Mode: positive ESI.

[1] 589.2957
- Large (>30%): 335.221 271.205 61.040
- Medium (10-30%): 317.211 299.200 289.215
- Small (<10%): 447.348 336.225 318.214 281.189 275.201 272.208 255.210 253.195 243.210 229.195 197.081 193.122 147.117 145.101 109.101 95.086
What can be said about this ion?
Tentative formulas, best first: C27H45N2O12+, score 0.25. Observed at 219 s.

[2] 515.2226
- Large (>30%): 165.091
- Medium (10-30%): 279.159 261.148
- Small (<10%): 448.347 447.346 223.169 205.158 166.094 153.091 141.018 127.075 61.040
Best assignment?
Tentative formulas, best first: C23H35N2O11+, score 0.60. If C23H35N2O11+: main product ions: 279.159 C16H23O4+, 261.148 C16H21O3+, 165.091 C10H13O2+. Observed at 219 s.

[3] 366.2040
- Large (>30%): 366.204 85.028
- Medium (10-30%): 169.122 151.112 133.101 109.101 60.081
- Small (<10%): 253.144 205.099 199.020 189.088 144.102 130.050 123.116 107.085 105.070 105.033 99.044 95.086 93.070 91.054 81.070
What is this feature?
Fragments with one fitting formula: 151.112 C10H15O+, 144.102 C7H14NO2+, 133.101 C10H13+, 123.116 C9H15+, 109.101 C8H13+, 107.085 C8H11+, 85.028 C4H5O2+, 81.070 C6H9+, 60.081 C3H10N+. Often a marker: 85.028 (the acylcarnitine marker); isomers are possible. Observed at 220 s.

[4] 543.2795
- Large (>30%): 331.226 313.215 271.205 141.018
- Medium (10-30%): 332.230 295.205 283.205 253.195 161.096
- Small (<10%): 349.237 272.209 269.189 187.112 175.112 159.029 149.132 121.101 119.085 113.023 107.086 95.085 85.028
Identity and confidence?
[M+H]+ of C27H42O11; a weak lead is Cortolone-3-glucuronide, CC12CC(OC3OC(C(=O)O)C(O)C(O)C3O)CCC1CCC1C2C(=O)CC2(C)C1CCC2(O)C(O)CO or something close to it. Likely class: Steroids and steroid derivatives. Estimated probability 0.50. Observed at 221 s.
Chance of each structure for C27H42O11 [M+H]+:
CC12CCC(OC3OC(C(=O)O)C(O)C(O)C3O)CC1CCC1C2C(=O)CC2(C)C1CCC2(O)C(O)CO: 16%
Cortolone-3-glucuronide, CC12CC(OC3OC(C(=O)O)C(O)C(O)C3O)CCC1CCC1C2C(=O)CC2(C)C1CCC2(O)C(O)CO: 7%
CC12CCC(O)CC1CCC1C2C(O)CC2(C)C1CCC2(O)C(=O)COC1OC(C(=O)O)C(O)C(O)C1O: 4%
none of these: 73%
Peak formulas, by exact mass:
85.028: C4H5O2+
95.085: C7H11+
107.086: C8H11+
119.085: C9H11+
121.101: C9H13+
141.018: C6H5O4+
149.132: C11H17+
159.029: C6H7O5+
161.096: C11H13O+
175.112: C12H15O+
253.195: C19H25+
269.189: C19H25O+
271.205: C19H27O+
283.205: C20H27O+
295.205: C21H27O+
313.215: C21H29O2+
331.226: C21H31O3+
349.237: C21H33O4+

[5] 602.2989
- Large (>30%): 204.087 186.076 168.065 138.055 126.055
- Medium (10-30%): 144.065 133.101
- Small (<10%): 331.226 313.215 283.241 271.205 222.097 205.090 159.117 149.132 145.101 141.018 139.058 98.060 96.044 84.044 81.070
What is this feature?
Tentative composition C29H48NO10S+. Estimated probability 0.61. Observed at 221 s.
Peak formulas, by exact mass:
84.044: C4H6NO+
98.060: C5H8NO+
126.055: C6H8NO2+
133.101: C10H13+
138.055: C7H8NO2+
144.065: C6H10NO3+
168.065: C8H10NO3+
186.076: C8H12NO4+
204.087: C8H14NO5+
271.205: C19H27O+
283.241: C21H31+
331.226: C21H31O3+

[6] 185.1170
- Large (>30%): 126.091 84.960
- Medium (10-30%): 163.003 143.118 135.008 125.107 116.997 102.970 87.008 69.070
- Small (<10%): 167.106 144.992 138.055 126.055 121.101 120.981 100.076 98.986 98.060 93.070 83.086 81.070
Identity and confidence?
Tentative composition C10H17O3+. Much of the strong signal is not assigned to this ion. Observed at 222 s.

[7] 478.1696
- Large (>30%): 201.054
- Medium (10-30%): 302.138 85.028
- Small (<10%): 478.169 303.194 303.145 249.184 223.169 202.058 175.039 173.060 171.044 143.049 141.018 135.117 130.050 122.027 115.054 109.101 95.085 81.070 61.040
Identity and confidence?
Tentative composition C23H28NO10+. Estimated probability 0.51. Observed at 223 s.
Peak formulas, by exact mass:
85.028: C4H5O2+
135.117: C10H15+
175.039: C10H7O3+
201.054: C12H9O3+
302.138: C17H20NO4+
478.169: C23H28NO10+ precursor

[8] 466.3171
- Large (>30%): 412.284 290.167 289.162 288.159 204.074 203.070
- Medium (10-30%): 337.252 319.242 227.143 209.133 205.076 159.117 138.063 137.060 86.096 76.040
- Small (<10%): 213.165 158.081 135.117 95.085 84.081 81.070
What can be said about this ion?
Tentative composition C26H44NO6+. This scan alone may not settle the call. Observed at 223 s.

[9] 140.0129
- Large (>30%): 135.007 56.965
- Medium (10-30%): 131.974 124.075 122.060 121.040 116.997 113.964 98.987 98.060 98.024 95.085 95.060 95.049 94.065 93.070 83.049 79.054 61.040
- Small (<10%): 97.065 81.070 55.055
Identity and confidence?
Unknown. Observed at 223 s.

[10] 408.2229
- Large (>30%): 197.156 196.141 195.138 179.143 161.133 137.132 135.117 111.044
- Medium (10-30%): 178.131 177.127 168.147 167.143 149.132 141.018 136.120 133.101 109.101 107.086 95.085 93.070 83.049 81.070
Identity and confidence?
C18H34NO9+; most likely C18H30O9 as [M+NH4]+. No structure assigned. This scan alone may not settle the call. Estimated probability 0.91. Observed at 224 s.
Peak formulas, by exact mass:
81.070: C6H9+
83.049: C5H7O+
93.070: C7H9+
95.085: C7H11+
107.086: C8H11+
109.101: C8H13+
111.044: C6H7O2+
133.101: C10H13+
135.117: C10H15+
137.132: C10H17+
141.018: C6H5O4+
149.132: C11H17+
161.133: C12H17+
167.143: C11H19O+
177.127: C12H17O+
179.143: C12H19O+
195.138: C12H19O2+

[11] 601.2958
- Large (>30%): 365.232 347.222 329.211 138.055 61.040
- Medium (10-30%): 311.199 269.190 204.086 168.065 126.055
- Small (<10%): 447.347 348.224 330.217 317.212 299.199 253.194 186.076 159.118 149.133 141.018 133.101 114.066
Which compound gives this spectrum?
Fragments with one fitting formula: 168.065 C8H10NO3+, 149.133 C11H17+, 138.055 C7H8NO2+, 126.055 C6H8NO2+. Observed at 224 s.

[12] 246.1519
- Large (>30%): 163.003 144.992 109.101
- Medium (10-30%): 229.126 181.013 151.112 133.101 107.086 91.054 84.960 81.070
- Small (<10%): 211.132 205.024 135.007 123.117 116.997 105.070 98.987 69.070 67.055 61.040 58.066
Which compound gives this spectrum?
C12H24NO2S+; most likely C12H20O2S as [M+NH4]+. No structure assigned. Observed at 224 s.

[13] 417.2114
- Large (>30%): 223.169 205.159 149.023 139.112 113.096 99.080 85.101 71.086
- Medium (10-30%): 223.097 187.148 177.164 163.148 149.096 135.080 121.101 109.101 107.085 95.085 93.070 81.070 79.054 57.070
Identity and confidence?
C20H33O9+; most likely C20H32O9 as [M+H]+. No structure assigned. Estimated probability 0.79. Observed at 225 s.
Peak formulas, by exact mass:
57.070: C4H9+
71.086: C5H11+
79.054: C6H7+
81.070: C6H9+
85.101: C6H13+
93.070: C7H9+
95.085: C7H11+
99.080: C6H11O+
107.085: C8H11+
109.101: C8H13+
113.096: C7H13O+
121.101: C9H13+
135.080: C9H11O+
139.112: C9H15O+
149.023: C8H5O3+
149.096: C10H13O+
163.148: C12H19+
177.164: C13H21+
187.148: C14H19+
205.159: C14H21O+
223.097: C12H15O4+
223.169: C14H23O2+

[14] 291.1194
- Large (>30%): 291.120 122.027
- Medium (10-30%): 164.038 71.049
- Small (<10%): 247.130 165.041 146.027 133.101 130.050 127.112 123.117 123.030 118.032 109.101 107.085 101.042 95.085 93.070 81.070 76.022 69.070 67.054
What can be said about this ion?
Tentative composition C14H20NaO5+. This ion alone may not settle the call. Observed at 225 s.

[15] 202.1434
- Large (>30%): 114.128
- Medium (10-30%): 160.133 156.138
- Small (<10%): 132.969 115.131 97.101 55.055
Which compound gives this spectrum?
[M+H]+ of C10H19NO3, probably N-Acetylaminooctanoic acid, CCCCCCC(NC(C)=O)C(=O)O. Estimated probability 0.73. Observed at 227 s.
Chance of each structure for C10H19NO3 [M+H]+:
N-Acetylaminooctanoic acid, CCCCCCC(NC(C)=O)C(=O)O: 73%
none of these: 27%
Peak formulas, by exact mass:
114.128: C7H16N+
156.138: C9H18NO+
160.133: C8H18NO2+

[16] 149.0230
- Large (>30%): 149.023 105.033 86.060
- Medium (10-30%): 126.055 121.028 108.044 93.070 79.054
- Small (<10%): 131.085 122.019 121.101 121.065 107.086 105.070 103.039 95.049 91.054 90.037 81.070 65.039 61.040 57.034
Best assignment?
Ion formula C8H5O3+; adduct and structure open. This scan alone may not settle the call. Observed at 227 s.

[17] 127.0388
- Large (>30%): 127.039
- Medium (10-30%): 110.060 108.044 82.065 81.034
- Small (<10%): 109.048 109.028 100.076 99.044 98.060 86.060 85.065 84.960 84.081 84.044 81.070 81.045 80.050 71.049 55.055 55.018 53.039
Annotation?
Neutral losses: H2O to 109.028, CO to 99.044, CH2O2 to 81.034, C2H2O3 to 53.039. Fragments with one fitting formula: 109.028 C6H5O2+, 99.044 C5H7O2+, 81.045 C4H5N2+, 81.034 C5H5O+, 71.049 C4H7O+, 55.055 C4H7+, 55.018 C3H3O+, 53.039 C4H5+. Observed at 227 s.

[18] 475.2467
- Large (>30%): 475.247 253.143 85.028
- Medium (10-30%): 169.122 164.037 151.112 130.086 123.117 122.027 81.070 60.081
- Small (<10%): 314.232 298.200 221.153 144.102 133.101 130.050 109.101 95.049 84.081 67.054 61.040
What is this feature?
C22H39N2O7S+; most likely C22H38N2O7S as [M+H]+. No structure assigned. Estimated probability 0.79. Observed at 228 s.
Chance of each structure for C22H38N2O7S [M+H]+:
CCCCCC=CC(CC(=O)OC(CC(=O)[O-])C[N+](C)(C)C)SCC(NC(C)=O)C(=O)O (in silico): 15%
none of these: 85%
Peak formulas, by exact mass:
60.081: C3H10N+
67.054: C5H7+
81.070: C6H9+
85.028: C4H5O2+
95.049: C6H7O+
109.101: C8H13+
122.027: C3H8NO2S+
123.117: C9H15+
130.086: C6H12NO2+
133.101: C10H13+
144.102: C7H14NO2+
151.112: C10H15O+
164.037: C5H10NO3S+
169.122: C10H17O2+
221.153: C14H21O2+
253.143: C14H21O4+
298.200: C16H28NO4+
475.247: C22H39N2O7S+ precursor

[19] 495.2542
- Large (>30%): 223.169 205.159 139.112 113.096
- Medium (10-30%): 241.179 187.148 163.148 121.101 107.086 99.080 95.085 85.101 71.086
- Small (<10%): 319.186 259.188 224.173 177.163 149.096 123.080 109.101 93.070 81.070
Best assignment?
Fragments with one fitting formula: 163.148 C12H19+, 149.096 C10H13O+, 139.112 C9H15O+, 123.080 C8H11O+, 121.101 C9H13+, 113.096 C7H13O+, 109.101 C8H13+, 107.086 C8H11+, 99.080 C6H11O+, 95.085 C7H11+, 93.070 C7H9+, 85.101 C6H13+, 81.070 C6H9+, 71.086 C5H11+. Tentative formulas, best first: C21H39N2O11+, score 0.50. Observed at 228 s.

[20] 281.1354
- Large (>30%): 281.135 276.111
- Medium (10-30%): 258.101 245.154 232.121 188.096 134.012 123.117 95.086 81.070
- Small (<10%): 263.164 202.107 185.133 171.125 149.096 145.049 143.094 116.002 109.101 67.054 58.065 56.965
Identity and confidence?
Tentative composition C13H22NaO5+. This ion alone may not settle the call. Observed at 228 s.

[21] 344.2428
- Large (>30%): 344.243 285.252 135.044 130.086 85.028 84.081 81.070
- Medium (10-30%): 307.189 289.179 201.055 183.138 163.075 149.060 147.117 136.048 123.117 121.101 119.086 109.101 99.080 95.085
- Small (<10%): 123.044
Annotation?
A weak lead: CAR 11:1;O, C18H33NO5, [M+H]+. This scan alone may not settle the call. Estimated probability 0.62. Observed at 228 s.
Peak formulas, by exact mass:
81.070: C6H9+
84.081: C5H10N+
85.028: C4H5O2+
95.085: C7H11+
99.080: C6H11O+
109.101: C8H13+
119.086: C9H11+
121.101: C9H13+
123.044: C7H7O2+
123.117: C9H15+
130.086: C6H12NO2+
135.044: C8H7O2+
147.117: C11H15+
149.060: C9H9O2+
163.075: C10H11O2+
183.138: C11H19O2+
344.243: C18H34NO5+ precursor

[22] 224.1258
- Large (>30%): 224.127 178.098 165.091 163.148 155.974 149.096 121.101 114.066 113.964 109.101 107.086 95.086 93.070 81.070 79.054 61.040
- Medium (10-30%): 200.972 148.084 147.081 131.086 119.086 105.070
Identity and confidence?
[M+Na]+ of C10H19NO3; best candidate, uncertain: N-Acetylaminooctanoic acid, CCCCCCC(NC(C)=O)C(=O)O. This ion alone may not settle the call. Estimated probability 0.62. Observed at 229 s.
Peak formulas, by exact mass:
79.054: C6H7+
81.070: C6H9+
93.070: C7H9+
95.086: C7H11+
105.070: C8H9+
107.086: C8H11+
109.101: C8H13+
119.086: C9H11+
121.101: C9H13+
131.086: C10H11+
147.081: C10H11O+
149.096: C10H13O+
165.091: C10H13O2+
224.127: C10H19NNaO3+ precursor

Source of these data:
Sample origin: Homo sapiens
Instrument: Q Exactive
Sample: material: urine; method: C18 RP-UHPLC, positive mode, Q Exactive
Data set: IIN - Seed Urine Data
MassIVE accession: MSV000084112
